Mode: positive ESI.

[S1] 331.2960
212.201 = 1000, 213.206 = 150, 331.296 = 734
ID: Tentatively CCCCCCCCCC(=O)NCCC[N+](C)(C)CC(O)CO (C18H39N2O3, [M]+). Likely class: Fatty Acyls. Confidence 0.51. Retention time: 3.9 min.
Ranked candidates for C18H39N2O3 [M]+: CCCCCCCCCC(=O)NCCC[N+](C)(C)CC(O)CO 0.51; other 0.49
Assigned peaks: 212.201 C13H26NO+; 331.296 C18H39N2O3+ (precursor)

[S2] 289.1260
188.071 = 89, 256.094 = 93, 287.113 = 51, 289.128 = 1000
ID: Tentatively Piromidic acid, CCn1cc(C(=O)O)c(=O)c2cnc(N3CCCC3)nc21 (C14H16N4O3, [M+H]+). A better scan would help confirm this. Confidence 0.62. Retention time: 9.3 min.
Ranked candidates for C14H16N4O3 [M+H]+: Piromidic acid, CCn1cc(C(=O)O)c(=O)c2cnc(N3CCCC3)nc21 0.62; other 0.38
Assigned peaks: 188.071 C11H10NO2+; 289.128 C14H17N4O3+ (precursor)

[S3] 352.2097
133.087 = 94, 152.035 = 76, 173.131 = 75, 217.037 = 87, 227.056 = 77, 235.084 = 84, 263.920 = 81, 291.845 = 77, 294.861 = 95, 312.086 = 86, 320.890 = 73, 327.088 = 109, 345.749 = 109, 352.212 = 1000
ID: Best ion formula, uncertain: C17H31NNaO5+. This ion alone may not settle the call. Retention time: 5.2 min.

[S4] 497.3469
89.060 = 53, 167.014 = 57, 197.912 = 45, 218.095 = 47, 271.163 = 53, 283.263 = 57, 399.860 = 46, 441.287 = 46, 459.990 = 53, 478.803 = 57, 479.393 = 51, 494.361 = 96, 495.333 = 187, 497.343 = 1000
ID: Mass differences fit C4H8 to 441.287. Small ions: 89.060 C4H9O2+. Often a marker: 89.060 (polyethylene glycol unit); isomers are possible. No confident formula. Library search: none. Retention time: 7.2 min.

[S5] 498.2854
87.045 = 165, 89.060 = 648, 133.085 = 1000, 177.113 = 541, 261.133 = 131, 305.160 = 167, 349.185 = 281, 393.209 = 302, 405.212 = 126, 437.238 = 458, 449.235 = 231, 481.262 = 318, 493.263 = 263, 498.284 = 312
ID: Mass differences fit NH3 to 481.262. Small ions: 89.060 C4H9O2+, 87.045 C4H7O2+. Often a marker: 89.060 (polyethylene glycol unit); isomers are possible. Tentative formulas, best first: C26H44NO6S+ 0.24. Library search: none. Retention time: 3.3 min.

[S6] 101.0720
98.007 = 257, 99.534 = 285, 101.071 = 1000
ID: Best ion formula, uncertain: C4H9N2O+. A better scan would help confirm this. Retention time: 8.0 min.

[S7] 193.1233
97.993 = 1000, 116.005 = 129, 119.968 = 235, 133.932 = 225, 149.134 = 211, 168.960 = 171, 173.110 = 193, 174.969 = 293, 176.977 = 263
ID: Mass differences fit CO2 to 149.134. Small ions: 149.134 C11H17+. No confident formula. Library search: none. Retention time: 7.0 min.

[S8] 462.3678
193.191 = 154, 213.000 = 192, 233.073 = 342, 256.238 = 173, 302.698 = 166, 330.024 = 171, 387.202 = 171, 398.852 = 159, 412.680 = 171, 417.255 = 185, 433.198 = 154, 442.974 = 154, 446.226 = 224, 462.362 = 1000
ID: Best ion formula, uncertain: C25H49N3NaO3+. This ion alone may not settle the call. Much of the strong signal is not assigned to this ion. Retention time: 6.5 min.

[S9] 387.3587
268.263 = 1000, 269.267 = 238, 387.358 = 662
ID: [M]+ of C22H47N2O3; probably CCCCCCCCCCCCCC(=O)NCCC[N+](C)(C)CC(O)CO or a near isomer. Confidence 0.79. Retention time: 5.0 min.
Ranked candidates for C22H47N2O3 [M]+: CCCCCCCCCCCCCC(=O)NCCC[N+](C)(C)CC(O)CO 0.79; other 0.21
Assigned peaks: 268.263 C17H34NO+; 387.358 C22H47N2O3+ (precursor)

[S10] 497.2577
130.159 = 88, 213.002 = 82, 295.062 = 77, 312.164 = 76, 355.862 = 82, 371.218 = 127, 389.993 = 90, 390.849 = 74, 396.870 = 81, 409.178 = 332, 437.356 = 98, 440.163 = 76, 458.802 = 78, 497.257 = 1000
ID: Small ions: 130.159 C8H20N+. No confident formula. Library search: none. Retention time: 2.5 min.

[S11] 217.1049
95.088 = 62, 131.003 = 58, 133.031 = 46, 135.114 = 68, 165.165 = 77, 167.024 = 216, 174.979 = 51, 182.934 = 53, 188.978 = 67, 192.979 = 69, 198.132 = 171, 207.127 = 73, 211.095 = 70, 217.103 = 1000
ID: No confident formula. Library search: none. Retention time: 7.3 min.

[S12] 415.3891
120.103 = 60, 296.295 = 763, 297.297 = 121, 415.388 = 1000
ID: Small ions: 120.103 C5H14NO2+. Tentative formulas, best first: C24H51N2O3+ 0.19. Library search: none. Retention time: 5.6 min.

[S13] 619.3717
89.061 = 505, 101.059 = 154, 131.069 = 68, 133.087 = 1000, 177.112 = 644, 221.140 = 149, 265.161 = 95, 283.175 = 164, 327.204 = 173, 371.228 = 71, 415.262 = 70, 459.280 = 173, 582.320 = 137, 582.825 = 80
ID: Small ions: 89.061 C4H9O2+. Often a marker: 89.061 (polyethylene glycol unit); isomers are possible. Tentative formulas, best first: C31H55O12+ 0.16. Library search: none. Retention time: 3.5 min.

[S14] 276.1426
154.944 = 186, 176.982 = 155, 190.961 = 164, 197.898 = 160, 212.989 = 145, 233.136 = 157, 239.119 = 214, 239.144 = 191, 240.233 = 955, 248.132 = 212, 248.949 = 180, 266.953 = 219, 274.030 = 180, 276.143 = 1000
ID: Mass differences fit HNCO to 233.136. No confident formula. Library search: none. Retention time: 4.4 min.

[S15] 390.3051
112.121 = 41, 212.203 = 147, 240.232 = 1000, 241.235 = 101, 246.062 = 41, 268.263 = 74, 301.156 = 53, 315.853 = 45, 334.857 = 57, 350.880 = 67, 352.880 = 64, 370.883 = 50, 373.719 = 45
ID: Tentative formulas, best first: C21H44NO3S+ 0.16; C24H40NO3+ 0.10. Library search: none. Retention time: 5.7 min.

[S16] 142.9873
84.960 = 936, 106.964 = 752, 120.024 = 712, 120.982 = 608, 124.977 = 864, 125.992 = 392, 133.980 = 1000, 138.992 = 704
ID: Likely inorganic or metal-containing ion. Confidence 0.80. Retention time: 5.0 min.

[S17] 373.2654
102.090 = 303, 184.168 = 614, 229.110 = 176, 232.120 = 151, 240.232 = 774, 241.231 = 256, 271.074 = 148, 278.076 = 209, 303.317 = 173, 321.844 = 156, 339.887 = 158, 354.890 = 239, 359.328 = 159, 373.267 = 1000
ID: No confident formula. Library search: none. Retention time: 4.9 min.

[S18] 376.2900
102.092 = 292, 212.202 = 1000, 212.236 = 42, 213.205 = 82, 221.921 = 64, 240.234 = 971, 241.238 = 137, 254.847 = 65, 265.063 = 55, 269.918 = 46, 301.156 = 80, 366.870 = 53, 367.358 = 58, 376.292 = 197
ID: Tentative formulas, best first: C20H42NO3S+ 0.18. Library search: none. Retention time: 5.3 min.

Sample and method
Organism or sample type: Homo sapiens
MS platform: maXis
Clinical group: healthy
Material: facial skin swab
Extract: ethanol-water 1:1
Method: C18 reverse phase, ESI positive, maXis
Title: Shiseido skin samples
Keywords: skin, beauty products
